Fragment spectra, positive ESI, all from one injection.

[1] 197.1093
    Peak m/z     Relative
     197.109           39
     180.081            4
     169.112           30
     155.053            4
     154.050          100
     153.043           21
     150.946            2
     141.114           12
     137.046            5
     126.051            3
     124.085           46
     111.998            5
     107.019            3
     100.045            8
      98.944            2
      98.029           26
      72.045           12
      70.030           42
Not annotated. tR 96 s.

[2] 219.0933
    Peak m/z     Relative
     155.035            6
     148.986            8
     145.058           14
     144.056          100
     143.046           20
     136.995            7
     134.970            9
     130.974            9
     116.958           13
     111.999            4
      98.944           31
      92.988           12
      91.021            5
Likely inorganic or metal-containing ion. This scan alone may not settle the call. Estimated probability 0.78. tR 97 s.

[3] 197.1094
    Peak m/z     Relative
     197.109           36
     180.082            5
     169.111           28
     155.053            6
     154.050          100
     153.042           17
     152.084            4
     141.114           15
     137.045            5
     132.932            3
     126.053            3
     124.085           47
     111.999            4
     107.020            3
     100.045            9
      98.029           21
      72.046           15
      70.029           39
Not annotated. tR 98 s.

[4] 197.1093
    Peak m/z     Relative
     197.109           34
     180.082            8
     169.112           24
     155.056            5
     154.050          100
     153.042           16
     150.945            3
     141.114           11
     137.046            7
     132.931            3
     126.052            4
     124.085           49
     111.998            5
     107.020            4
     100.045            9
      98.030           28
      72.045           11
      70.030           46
Unknown. tR 99 s.

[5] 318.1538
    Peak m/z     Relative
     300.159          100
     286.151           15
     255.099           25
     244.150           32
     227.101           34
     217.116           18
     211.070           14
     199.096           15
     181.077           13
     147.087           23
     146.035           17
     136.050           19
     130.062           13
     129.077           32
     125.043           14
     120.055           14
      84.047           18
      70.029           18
By mass alone: 70.029 C3H4NO+. tR 108 s.

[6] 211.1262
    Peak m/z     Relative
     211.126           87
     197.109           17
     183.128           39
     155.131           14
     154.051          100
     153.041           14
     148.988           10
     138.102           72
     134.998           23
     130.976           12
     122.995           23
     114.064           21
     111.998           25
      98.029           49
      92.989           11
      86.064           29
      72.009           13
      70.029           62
Unknown. tR 113 s.

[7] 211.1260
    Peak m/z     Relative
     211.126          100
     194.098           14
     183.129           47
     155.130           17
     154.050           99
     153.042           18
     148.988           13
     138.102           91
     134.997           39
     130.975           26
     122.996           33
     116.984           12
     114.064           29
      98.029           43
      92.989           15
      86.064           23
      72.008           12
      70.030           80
Neutral losses: NH3 to 194.098. tR 116 s.

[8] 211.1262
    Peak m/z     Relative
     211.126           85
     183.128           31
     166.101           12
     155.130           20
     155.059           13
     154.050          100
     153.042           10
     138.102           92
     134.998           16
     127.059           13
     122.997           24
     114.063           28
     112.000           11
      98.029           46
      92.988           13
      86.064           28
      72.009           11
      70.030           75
No annotation. tR 118 s.

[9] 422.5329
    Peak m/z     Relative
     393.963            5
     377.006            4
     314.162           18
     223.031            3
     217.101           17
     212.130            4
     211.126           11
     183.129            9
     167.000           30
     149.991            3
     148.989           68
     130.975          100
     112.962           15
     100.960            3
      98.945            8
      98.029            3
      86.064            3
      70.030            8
Likely inorganic or metal-containing ion. Estimated probability 0.80. tR 124 s.

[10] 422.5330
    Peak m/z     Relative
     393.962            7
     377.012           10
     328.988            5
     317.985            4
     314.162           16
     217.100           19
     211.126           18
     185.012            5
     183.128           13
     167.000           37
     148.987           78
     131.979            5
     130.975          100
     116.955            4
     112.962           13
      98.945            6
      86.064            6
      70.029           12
Likely inorganic or metal-containing ion. Estimated probability 0.80. tR 125 s.

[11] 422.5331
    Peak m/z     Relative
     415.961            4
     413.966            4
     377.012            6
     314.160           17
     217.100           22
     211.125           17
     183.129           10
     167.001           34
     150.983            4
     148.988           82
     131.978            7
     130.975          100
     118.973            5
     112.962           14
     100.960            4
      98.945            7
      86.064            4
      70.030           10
Likely inorganic or metal-containing ion. Estimated probability 0.80. tR 127 s.

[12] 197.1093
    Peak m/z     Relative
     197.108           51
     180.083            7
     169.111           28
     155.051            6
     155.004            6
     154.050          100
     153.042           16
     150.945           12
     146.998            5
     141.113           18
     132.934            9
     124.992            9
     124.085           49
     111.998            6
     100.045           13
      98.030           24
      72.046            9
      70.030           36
No confident match or formula. tR 131 s.

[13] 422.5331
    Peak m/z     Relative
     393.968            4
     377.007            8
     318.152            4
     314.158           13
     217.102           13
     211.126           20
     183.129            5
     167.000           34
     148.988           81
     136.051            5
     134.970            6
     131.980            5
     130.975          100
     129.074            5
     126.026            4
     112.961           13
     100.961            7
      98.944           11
Likely inorganic or metal-containing ion. Estimated probability 0.80. tR 131 s.

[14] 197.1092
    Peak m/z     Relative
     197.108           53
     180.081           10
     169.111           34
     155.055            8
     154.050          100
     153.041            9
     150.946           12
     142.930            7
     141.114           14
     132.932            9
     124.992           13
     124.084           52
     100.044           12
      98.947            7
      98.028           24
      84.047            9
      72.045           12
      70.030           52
Not annotated. tR 134 s.

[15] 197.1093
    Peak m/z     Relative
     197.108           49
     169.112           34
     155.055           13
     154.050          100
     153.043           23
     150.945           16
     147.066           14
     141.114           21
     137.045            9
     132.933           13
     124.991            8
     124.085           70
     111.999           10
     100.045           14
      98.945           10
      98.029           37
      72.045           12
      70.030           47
Not annotated. tR 135 s.

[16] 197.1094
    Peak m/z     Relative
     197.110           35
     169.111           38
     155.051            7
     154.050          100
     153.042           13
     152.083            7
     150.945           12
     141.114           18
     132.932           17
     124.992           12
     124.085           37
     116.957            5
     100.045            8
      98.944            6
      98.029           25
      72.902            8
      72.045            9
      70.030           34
Unassigned. tR 144 s.

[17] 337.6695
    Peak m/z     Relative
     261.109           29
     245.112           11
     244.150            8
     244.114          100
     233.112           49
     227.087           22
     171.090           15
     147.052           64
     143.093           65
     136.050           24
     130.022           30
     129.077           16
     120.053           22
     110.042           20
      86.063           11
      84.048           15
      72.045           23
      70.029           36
By mass alone: 70.029 C3H4NO+. tR 156 s.

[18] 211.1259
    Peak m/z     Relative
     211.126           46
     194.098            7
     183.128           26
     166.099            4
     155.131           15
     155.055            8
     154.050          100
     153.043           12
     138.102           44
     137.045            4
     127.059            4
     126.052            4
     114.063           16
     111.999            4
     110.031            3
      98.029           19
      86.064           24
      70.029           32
Unknown. tR 157 s.

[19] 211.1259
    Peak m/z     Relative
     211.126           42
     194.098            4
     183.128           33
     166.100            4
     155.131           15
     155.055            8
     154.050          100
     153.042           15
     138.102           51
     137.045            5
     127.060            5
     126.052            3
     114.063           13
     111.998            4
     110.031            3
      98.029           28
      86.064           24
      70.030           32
Unknown. tR 158 s.

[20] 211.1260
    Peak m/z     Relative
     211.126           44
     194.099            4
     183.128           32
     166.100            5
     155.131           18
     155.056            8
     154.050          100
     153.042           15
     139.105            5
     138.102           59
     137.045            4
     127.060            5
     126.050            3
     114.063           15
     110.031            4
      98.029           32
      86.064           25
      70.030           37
No confident match or formula. tR 160 s.

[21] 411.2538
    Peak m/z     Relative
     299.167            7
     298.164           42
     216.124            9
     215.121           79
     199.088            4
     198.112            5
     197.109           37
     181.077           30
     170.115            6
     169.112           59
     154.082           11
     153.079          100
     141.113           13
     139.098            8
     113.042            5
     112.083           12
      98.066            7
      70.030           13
By mass alone: 141.113 C6H13N4+, 139.098 C6H11N4+. tR 163 s.

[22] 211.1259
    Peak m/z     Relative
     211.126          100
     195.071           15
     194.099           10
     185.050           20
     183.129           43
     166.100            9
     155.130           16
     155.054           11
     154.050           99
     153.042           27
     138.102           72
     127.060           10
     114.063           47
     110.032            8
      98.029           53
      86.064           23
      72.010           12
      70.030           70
Not annotated. tR 168 s.

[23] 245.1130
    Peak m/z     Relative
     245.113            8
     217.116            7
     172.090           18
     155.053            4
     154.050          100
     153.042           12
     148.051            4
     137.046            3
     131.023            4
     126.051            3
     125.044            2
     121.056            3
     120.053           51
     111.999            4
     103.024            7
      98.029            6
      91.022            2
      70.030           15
Neutral losses: C3H9NO2 to 154.050. By mass alone: 154.050 C7H8NO3+. tR 171 s.

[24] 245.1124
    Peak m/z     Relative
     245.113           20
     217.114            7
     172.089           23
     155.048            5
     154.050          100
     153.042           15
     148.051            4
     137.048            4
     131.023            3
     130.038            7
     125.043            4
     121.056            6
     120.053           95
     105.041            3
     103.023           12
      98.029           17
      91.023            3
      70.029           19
By mass alone: 154.050 C7H8NO3+, 70.029 C3H4NO+. tR 173 s.

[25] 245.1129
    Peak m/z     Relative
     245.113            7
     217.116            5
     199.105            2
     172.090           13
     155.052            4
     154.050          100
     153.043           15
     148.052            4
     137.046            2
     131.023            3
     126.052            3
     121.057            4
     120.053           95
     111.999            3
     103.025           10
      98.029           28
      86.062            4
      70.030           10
Neutral losses: C3H9NO2 to 154.050. By mass alone: 154.050 C7H8NO3+. tR 177 s.

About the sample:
Organism listed for the study: Skin microbe isolates
Instrument: impact HD
Extract: SPE HLB, 100% MeOH elution
Material: culture extract of skin isolate
Medium: TSB
Setting: human skin isolate
Data set: Human Skin Microbiome Isolates
